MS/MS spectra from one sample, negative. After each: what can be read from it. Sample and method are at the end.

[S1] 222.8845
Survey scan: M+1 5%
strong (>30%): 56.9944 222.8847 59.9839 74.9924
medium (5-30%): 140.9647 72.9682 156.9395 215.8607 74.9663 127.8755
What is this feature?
Reads as inorganic or metal-containing ion. Elutes at 1069 s. Collision energy 35.

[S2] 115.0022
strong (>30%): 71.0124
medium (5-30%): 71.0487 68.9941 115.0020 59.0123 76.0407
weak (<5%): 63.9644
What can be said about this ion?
Losses from the precursor: CO2 to 71.0124. No confident formula. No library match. The spectrum may be mixed. Elutes at 625 s. Collision energy 35.

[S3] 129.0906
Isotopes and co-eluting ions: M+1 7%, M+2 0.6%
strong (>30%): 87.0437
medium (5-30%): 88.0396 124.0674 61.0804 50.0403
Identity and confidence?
Losses from the precursor: C3H6 to 87.0437. No confident formula. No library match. Elutes at 119 s. Collision energy 35.

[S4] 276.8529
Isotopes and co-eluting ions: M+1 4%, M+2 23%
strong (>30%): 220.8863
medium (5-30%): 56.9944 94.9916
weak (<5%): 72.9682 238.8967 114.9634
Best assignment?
Reads as inorganic or metal-containing ion. Elutes at 1034 s. Collision energy 35.

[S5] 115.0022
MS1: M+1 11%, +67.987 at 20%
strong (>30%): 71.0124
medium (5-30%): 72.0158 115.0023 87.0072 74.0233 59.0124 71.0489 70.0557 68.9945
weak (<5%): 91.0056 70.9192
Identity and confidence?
Losses from the precursor: CO to 87.0072, CO2 to 71.0124. No confident formula. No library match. Elutes at 499 s. Collision energy 35.

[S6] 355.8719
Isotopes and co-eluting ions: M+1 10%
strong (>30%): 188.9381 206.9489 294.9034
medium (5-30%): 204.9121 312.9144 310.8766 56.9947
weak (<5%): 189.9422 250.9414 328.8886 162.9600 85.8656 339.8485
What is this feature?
Reads as inorganic or metal-containing ion. Elutes at 1000 s. Collision energy 35.

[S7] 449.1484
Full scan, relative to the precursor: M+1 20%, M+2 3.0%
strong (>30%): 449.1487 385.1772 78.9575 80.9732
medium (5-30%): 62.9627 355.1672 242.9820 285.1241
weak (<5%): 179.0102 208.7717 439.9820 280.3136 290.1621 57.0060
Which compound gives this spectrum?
Likely formula C19H32O8P2 ([M-H]-, ion C19H31O8P2-). Elutes at 151 s. Collision energy 35.

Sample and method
Organism: Mus musculus
Instrument: Thermo Q Exactive Orbitrap
Sample metadata: genotype: wild type dam; treatment: 13C-glucose infusion of dam for 3 hours; time: embryonic day 15; health: normal pregnancy (euglycemic); material: fetal brain
Project: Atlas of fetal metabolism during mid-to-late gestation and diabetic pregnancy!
